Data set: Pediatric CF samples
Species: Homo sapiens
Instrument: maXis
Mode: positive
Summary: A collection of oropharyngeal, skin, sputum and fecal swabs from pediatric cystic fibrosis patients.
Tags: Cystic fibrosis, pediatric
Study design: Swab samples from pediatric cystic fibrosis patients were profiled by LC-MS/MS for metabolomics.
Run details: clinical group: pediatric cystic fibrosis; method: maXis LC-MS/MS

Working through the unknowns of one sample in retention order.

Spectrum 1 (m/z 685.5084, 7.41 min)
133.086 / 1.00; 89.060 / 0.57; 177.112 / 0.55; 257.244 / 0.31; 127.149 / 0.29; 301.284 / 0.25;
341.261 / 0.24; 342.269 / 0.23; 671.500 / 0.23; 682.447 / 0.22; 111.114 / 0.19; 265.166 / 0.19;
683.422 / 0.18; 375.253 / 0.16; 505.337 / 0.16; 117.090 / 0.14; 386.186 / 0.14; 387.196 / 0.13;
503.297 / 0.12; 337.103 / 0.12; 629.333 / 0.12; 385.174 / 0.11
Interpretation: C35H73O12+; most likely C35H72O12 as [M+H]+. No structure assigned.

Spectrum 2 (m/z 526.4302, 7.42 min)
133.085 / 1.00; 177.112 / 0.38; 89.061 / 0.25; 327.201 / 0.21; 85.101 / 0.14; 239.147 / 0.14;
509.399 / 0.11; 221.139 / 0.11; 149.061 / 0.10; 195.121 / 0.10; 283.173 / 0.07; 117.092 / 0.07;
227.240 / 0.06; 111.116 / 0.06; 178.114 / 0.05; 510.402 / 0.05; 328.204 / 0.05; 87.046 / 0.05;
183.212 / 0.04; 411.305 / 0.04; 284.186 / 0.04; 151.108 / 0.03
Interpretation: Ion formula probably C27H60NO8+. A better scan would help confirm this. Confidence 0.79.

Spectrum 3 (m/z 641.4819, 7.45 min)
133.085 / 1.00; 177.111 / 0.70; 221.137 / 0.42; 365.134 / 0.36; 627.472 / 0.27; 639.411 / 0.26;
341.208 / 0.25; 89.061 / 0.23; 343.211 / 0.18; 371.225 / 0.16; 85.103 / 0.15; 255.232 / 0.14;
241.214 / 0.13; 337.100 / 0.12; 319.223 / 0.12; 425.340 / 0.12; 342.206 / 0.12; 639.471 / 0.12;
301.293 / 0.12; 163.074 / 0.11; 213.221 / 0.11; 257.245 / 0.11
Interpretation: Main product ions: 177.111 C8H17O4+, 133.085 C6H13O3+. C33H69O11+; most likely C33H68O11 as [M+H]+. No structure assigned. Class: Organooxygen compounds. Confidence 0.74.
Structure candidates for C33H68O11 [M+H]+, most likely first: C13-Alcohol-10-ethoxylate, CCCCCCCCCCCCCOCCOCCOCCOCCOCCOCCOCCOCCOCCOCCO 0.29; not listed 0.71

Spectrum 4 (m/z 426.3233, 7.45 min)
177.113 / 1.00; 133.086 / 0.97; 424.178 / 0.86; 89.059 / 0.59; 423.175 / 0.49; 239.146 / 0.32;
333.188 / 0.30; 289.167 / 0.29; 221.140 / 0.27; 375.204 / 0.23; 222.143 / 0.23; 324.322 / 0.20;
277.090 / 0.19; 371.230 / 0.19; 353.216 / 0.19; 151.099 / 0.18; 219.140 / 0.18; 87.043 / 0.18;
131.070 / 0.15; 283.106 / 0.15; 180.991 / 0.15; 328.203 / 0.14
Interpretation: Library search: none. No formula scored well. By mass alone: 133.086 C6H13O3+, 89.059 C4H9O2+, 87.043 C4H7O2+. Possible markers: 133.086 (polyethylene glycol unit), 89.059 (polyethylene glycol unit).

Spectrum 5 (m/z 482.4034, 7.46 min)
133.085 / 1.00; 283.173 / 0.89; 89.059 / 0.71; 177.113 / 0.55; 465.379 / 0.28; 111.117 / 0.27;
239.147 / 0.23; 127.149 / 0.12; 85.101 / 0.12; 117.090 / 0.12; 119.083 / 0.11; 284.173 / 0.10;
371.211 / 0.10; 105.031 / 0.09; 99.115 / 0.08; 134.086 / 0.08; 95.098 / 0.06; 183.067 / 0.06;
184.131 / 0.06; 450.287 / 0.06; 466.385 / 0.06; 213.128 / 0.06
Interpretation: C25H56NO7+; most likely C25H52O7 as [M+NH4]+. No structure assigned. Class: Organooxygen compounds. A better scan would help confirm this. Confidence 0.92.
Structure candidates for C25H52O7 [M+NH4]+, most likely first: CCCCCCCCCCCCCOCCOCCOCCOCCOCCOCCO 0.16; CC(C)CCCCCCCCCCOCCOCCOCCOCCOCCOCCO 0.12; not listed 0.72

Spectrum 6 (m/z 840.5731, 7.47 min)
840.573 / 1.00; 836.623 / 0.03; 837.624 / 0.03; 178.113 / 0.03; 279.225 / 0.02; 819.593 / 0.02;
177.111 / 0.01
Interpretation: Ion formula probably C46H83NO10P+. A better scan would help confirm this.

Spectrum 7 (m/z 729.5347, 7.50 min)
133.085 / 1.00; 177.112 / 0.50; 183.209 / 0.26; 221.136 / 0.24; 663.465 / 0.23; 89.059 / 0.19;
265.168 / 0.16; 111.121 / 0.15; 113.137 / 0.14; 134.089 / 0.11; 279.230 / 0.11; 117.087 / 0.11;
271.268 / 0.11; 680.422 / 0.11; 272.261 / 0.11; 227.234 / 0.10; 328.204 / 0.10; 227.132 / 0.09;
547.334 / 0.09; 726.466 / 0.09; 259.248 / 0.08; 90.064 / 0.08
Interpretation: C37H77O13+; most likely C37H76O13 as [M+H]+. No structure assigned. Class: Organooxygen compounds. Confidence 0.78.
Structure candidates for C37H76O13 [M+H]+, most likely first: CCCCCCCCCCCCCOCCOCCOCCOCCOCCOCCOCCOCCOCCOCCOCCOCCO 0.38; not listed 0.62

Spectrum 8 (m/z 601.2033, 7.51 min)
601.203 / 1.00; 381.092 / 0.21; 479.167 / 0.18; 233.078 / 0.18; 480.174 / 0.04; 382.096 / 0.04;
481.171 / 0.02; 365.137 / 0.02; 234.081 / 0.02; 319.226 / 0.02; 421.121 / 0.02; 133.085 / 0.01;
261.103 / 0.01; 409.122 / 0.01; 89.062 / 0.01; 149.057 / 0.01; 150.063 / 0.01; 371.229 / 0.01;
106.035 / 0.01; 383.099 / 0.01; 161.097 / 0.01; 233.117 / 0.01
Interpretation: Ion formula probably C32H34NaO10+. A better scan would help confirm this. Confidence 0.76.
